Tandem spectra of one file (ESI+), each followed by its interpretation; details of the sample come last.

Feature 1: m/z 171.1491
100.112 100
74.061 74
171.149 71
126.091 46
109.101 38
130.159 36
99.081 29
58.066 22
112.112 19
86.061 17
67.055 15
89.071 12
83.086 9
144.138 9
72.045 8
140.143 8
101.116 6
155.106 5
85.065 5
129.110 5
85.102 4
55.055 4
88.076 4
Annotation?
Ion C9H19N2O+, likely [M+H]+ of C9H18N2O; structure open. tR 1898 s.
Peaks: 171.149 = precursor | 144.138 = C8H18NO+ (HCN lost) | 126.091 = C7H12NO+ (C2H7N lost) | 112.112 = C7H14N+ (C2H5NO lost) | 109.101 = C8H13+ (CH6N2O lost) | 100.112 = C6H14N+ (C3H5NO lost) | 99.081 = C6H11O+ (C3H8N2 lost) | 89.071 = C3H9N2O+ (C6H10 lost) | 88.076 = C4H10NO+ (C5H9N lost) | 86.061 = C4H8NO+ (C5H11N lost) | 85.102 = C6H13+ (C3H6N2O lost) | 85.065 = C5H9O+ (C4H10N2 lost) | 83.086 = C6H11+ (C3H8N2O lost) | 74.061 = C3H8NO+ (C6H11N lost) | 72.045 = C3H6NO+ (C6H13N lost) | 67.055 = C5H7+ | 58.066 = C3H8N+ | 55.055 = C4H7+

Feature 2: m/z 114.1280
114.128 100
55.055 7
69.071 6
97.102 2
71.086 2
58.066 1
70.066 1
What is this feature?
Tentative composition C7H16N+. This spectrum alone may not be enough to confirm it. tR 1895 s.
Peaks: 114.128 = precursor | 97.102 = C7H13+ (NH3 lost) | 71.086 = C5H11+ (C2H5N lost) | 70.066 = C4H8N+ (C3H8 lost) | 69.071 = C5H9+ (C2H7N lost) | 58.066 = C3H8N+ (C4H8 lost) | 55.055 = C4H7+ (C3H9N lost)

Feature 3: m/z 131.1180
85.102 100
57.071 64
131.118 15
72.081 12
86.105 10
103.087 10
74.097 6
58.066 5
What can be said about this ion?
Ion C6H15N2O+, likely [M+H]+ of C6H14N2O; structure open. tR 1891 s.

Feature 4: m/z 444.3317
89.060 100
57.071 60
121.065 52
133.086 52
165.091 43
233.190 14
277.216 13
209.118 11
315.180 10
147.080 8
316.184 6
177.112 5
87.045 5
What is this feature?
[M+NH4]+ of C24H42O6, probably CC(C)(C)CC(C)(C)c1ccc(OCCOCCOCCOCCOCCO)cc1. tR 1890 s.
Peaks: 315.180 = C16H27O6+ | 233.190 = C16H25O+ | 209.118 = C12H17O3+ | 165.091 = C10H13O2+ | 147.080 = C10H11O+ | 121.065 = C8H9O+ | 87.045 = C4H7O2+ | 57.071 = C4H9+
Ranked candidates for C24H42O6 [M+NH4]+: 75% CC(C)(C)CC(C)(C)c1ccc(OCCOCCOCCOCCOCCO)cc1 | 25% not listed

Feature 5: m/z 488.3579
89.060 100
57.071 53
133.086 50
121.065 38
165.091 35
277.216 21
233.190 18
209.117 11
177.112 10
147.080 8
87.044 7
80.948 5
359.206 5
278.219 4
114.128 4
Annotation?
[M+NH4]+ of C26H46O7, probably CC(C)(C)CC(C)(C)c1ccc(OCCOCCOCCOCCOCCOCCO)cc1. tR 1897 s.
Peaks: 359.206 = C18H31O7+ | 233.190 = C16H25O+ | 209.117 = C12H17O3+ | 165.091 = C10H13O2+ | 147.080 = C10H11O+ | 121.065 = C8H9O+ | 87.044 = C4H7O2+ | 57.071 = C4H9+
Ranked candidates for C26H46O7 [M+NH4]+: 76% CC(C)(C)CC(C)(C)c1ccc(OCCOCCOCCOCCOCCOCCO)cc1 | 24% not listed

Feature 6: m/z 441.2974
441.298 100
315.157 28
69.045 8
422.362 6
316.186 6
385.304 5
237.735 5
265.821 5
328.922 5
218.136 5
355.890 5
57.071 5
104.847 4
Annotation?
Ion formula C26H42NaO4+; adduct and structure open. This scan alone may not settle the call. tR 1893 s.

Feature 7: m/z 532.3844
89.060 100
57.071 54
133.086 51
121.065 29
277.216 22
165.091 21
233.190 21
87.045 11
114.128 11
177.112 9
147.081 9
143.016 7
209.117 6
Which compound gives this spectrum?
[M+NH4]+ of C28H50O8, probably CC(C)(C)CC(C)(C)c1ccc(OCCOCCOCCOCCOCCOCCOCCO)cc1. tR 1894 s.
Peaks: 277.216 = C18H29O2+ | 233.190 = C16H25O+ | 209.117 = C12H17O3+ | 165.091 = C10H13O2+ | 147.081 = C10H11O+ | 121.065 = C8H9O+ | 87.045 = C4H7O2+ | 57.071 = C4H9+
Ranked candidates for C28H50O8 [M+NH4]+: 78% CC(C)(C)CC(C)(C)c1ccc(OCCOCCOCCOCCOCCOCCOCCO)cc1 | 22% not listed

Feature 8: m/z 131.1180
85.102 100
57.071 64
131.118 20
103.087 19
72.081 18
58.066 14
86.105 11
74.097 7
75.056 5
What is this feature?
Ion C6H15N2O+, likely [M+H]+ of C6H14N2O; structure open. tR 1901 s.
Peaks: 131.118 = precursor | 103.087 = C4H11N2O+ (C2H4 lost) | 75.056 = C2H7N2O+ (C4H8 lost) | 74.097 = C4H12N+ (C2H3NO lost) | 72.081 = C4H10N+ (C2H5NO lost) | 58.066 = C3H8N+ (C3H7NO lost) | 57.071 = C4H9+ (C2H6N2O lost)
Ranked candidates for C6H14N2O [M+H]+: 31% N-butyl-N-ethylnitrous amide, CCCCN(CC)N=O | 69% not listed

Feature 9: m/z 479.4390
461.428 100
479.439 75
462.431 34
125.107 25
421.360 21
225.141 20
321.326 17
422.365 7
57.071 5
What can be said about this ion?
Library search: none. Formula: undetermined. Losses from the precursor: H2O to 461.428. Small ions: 125.107 C7H13N2+. tR 1894 s.

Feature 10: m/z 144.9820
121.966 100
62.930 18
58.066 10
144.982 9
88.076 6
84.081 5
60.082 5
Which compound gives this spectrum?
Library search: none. Formula: undetermined. tR 1899 s.

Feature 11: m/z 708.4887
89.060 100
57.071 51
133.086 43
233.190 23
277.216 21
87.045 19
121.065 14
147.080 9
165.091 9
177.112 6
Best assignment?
[M+NH4]+ of C36H66O12, probably Octoxynol-11, CC(C)(C)CC(C)(C)c1ccc(OCCOCCOCCOCCOCCOCCOCCOCCOCCOCCOCCO)cc1. tR 1900 s.
Peaks: 277.216 = C18H29O2+ | 233.190 = C16H25O+ | 177.112 = C8H17O4+ | 165.091 = C10H13O2+ | 147.080 = C10H11O+ | 133.086 = C6H13O3+ | 121.065 = C8H9O+ | 89.060 = C4H9O2+ | 87.045 = C4H7O2+ | 57.071 = C4H9+
Ranked candidates for C36H66O12 [M+NH4]+: 76% Octoxynol-11, CC(C)(C)CC(C)(C)c1ccc(OCCOCCOCCOCCOCCOCCOCCOCCOCCOCCOCCO)cc1 | 3% CCCCCCCCc1ccc(OCCOCCOCCOCCOCCOCCOCCOCCOCCOCCOCCO)cc1 | 21% not listed

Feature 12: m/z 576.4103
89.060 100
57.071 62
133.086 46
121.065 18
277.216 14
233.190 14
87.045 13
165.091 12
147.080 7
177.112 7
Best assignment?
[M+NH4]+ of C30H54O9, probably Anapoe-X-114, CC(C)(C)CC(C)(C)c1ccc(OCCOCCOCCOCCOCCOCCOCCOCCO)cc1. tR 1899 s.
Peaks: 277.216 = C18H29O2+ | 233.190 = C16H25O+ | 177.112 = C8H17O4+ | 165.091 = C10H13O2+ | 147.080 = C10H11O+ | 133.086 = C6H13O3+ | 121.065 = C8H9O+ | 89.060 = C4H9O2+ | 87.045 = C4H7O2+ | 57.071 = C4H9+
Ranked candidates for C30H54O9 [M+NH4]+: 72% Anapoe-X-114, CC(C)(C)CC(C)(C)c1ccc(OCCOCCOCCOCCOCCOCCOCCOCCO)cc1 | 28% not listed

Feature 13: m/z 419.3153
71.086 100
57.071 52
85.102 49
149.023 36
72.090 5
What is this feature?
Ion C26H43O4+, likely [M+H]+ of C26H42O4; structure open. tR 1896 s.
Peaks: 149.023 = C8H5O3+ | 85.102 = C6H13+ | 71.086 = C5H11+ | 57.071 = C4H9+
Ranked candidates for C26H42O4 [M+H]+: 30% Diisononyl phthalate, CC(C)CCCCCCOC(=O)c1ccccc1C(=O)OCCCCCCC(C)C | 5% Bis(3,5,5-trimethylhexyl) phthalate, CC(CCOC(=O)c1ccccc1C(=O)OCCC(C)CC(C)(C)C)CC(C)(C)C | 3% bis(2,4-dimethylheptyl) benzene-1,2-dicarboxylate, CCCC(C)CC(C)COC(=O)c1ccccc1C(=O)OCC(C)CC(C)CCC | 62% not listed

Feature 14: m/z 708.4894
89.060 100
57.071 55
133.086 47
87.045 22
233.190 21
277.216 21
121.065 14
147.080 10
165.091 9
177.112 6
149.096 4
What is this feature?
[M+NH4]+ of C36H66O12, probably Octoxynol-11, CC(C)(C)CC(C)(C)c1ccc(OCCOCCOCCOCCOCCOCCOCCOCCOCCOCCOCCO)cc1. tR 1890 s.
Peaks: 277.216 = C18H29O2+ | 233.190 = C16H25O+ | 177.112 = C8H17O4+ | 165.091 = C10H13O2+ | 149.096 = C10H13O+ | 147.080 = C10H11O+ | 133.086 = C6H13O3+ | 121.065 = C8H9O+ | 89.060 = C4H9O2+ | 87.045 = C4H7O2+ | 57.071 = C4H9+
Ranked candidates for C36H66O12 [M+NH4]+: 76% Octoxynol-11, CC(C)(C)CC(C)(C)c1ccc(OCCOCCOCCOCCOCCOCCOCCOCCOCCOCCOCCO)cc1 | 3% CCCCCCCCc1ccc(OCCOCCOCCOCCOCCOCCOCCOCCOCCOCCOCCO)cc1 | 21% not listed

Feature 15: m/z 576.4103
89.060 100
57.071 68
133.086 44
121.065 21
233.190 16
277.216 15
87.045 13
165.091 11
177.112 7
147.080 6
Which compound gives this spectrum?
[M+NH4]+ of C30H54O9, probably Anapoe-X-114, CC(C)(C)CC(C)(C)c1ccc(OCCOCCOCCOCCOCCOCCOCCOCCO)cc1. tR 1890 s.
Peaks: 277.216 = C18H29O2+ | 233.190 = C16H25O+ | 177.112 = C8H17O4+ | 165.091 = C10H13O2+ | 147.080 = C10H11O+ | 133.086 = C6H13O3+ | 121.065 = C8H9O+ | 89.060 = C4H9O2+ | 87.045 = C4H7O2+ | 57.071 = C4H9+
Ranked candidates for C30H54O9 [M+NH4]+: 72% Anapoe-X-114, CC(C)(C)CC(C)(C)c1ccc(OCCOCCOCCOCCOCCOCCOCCOCCO)cc1 | 28% not listed

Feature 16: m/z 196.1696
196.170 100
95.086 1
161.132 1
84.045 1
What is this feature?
Ion C12H22NO+, likely [M+H]+ of C12H21NO; structure open. tR 1894 s.
Peaks: 196.170 = precursor | 161.132 = C12H17+ (H2O + NH3 lost) | 95.086 = C7H11+ | 84.045 = C4H6NO+
Ranked candidates for C12H21NO [M+H]+: 18% 3-(1-aminoethyl)adamantan-1-ol, CC(N)C12CC3CC(CC(O)(C3)C1)C2 | 4% 5-[(3-methylcyclohexyl)methyl]pyrrolidin-2-one, CC1CCCC(CC2CCC(=O)N2)C1 | 3% 5-[(4-methylcyclohexyl)methyl]pyrrolidin-2-one, CC1CCC(CC2CCC(=O)N2)CC1 | 75% not listed

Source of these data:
Source given for the study: Water
Sample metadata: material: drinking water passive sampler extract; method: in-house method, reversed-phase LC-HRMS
Tags: Network
Accession: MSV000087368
